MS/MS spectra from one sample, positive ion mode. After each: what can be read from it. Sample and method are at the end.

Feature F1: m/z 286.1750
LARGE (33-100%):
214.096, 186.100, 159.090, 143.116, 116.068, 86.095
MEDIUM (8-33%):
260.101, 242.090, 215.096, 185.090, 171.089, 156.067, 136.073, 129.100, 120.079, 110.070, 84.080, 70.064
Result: C13H24N3O4+; most likely C13H23N3O4 as [M+H]+. No structure assigned. This scan alone may not settle the call. RT 2.2 min.
Peaks: m/z 186.100 C11H12N3+; m/z 185.090 C8H13N2O3+; m/z 171.089 C11H11N2+; m/z 159.090 C10H11N2+; m/z 143.116 C7H15N2O+; m/z 136.073 C8H10NO+; m/z 129.100 C6H13N2O+; m/z 116.068 C5H10NO2+; m/z 110.070 C5H8N3+; m/z 86.095 C5H12N+; m/z 84.080 C5H10N+; m/z 70.064 C4H8N+

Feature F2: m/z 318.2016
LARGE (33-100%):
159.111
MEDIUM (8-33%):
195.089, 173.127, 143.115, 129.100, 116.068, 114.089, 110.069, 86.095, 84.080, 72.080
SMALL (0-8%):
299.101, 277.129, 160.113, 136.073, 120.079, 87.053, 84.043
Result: C14H28N3O5+; most likely C14H27N3O5 as [M+H]+. No structure assigned. This scan alone may not settle the call. RT 2.2 min.
Peaks: m/z 173.127 C8H17N2O2+; m/z 159.111 C7H15N2O2+; m/z 143.115 C7H15N2O+; m/z 136.073 C8H10NO+; m/z 129.100 C6H13N2O+; m/z 116.068 C5H10NO2+; m/z 114.089 C6H12NO+; m/z 110.069 C5H8N3+; m/z 86.095 C5H12N+; m/z 84.080 C5H10N+; m/z 84.043 C4H6NO+; m/z 72.080 C4H10N+
Chance of each structure for C14H27N3O5 [M+H]+: Ser-Val-Ile, CCC(C)C(NC(=O)C(NC(=O)C(N)CO)C(C)C)C(=O)O: 6%; Ser-Ile-Val, CCC(C)C(NC(=O)C(N)CO)C(=O)NC(C(=O)O)C(C)C: 6%; Leu-Ser-Val, CC(C)CC(N)C(=O)NC(CO)C(=O)NC(C(=O)O)C(C)C: 5%; Ser-Leu-Val, CC(C)CC(NC(=O)C(N)CO)C(=O)NC(C(=O)O)C(C)C: 4%; Ser-Val-Leu, CC(C)CC(NC(=O)C(NC(=O)C(N)CO)C(C)C)C(=O)O: 4%; none of these: 75%

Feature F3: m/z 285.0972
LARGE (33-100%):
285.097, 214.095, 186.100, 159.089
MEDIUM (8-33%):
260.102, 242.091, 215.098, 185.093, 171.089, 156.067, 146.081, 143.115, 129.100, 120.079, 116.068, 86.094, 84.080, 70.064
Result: Tentative composition C14H13N4O3+. RT 2.2 min.
Peaks: m/z 285.097 C14H13N4O3+ (precursor); m/z 242.091 C13H12N3O2+ (loss of HNCO); m/z 214.095 C12H12N3O+ (loss of C2HNO2); m/z 186.100 C11H12N3+ (loss of C3HNO3); m/z 171.089 C11H11N2+; m/z 159.089 C10H11N2+; m/z 70.064 C4H8N+

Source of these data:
Organism: Homo sapiens
Acquired on: maXis
Run details: material: homogenized human fecal material; method: positive polarity, maXis Q-TOF
Dataset: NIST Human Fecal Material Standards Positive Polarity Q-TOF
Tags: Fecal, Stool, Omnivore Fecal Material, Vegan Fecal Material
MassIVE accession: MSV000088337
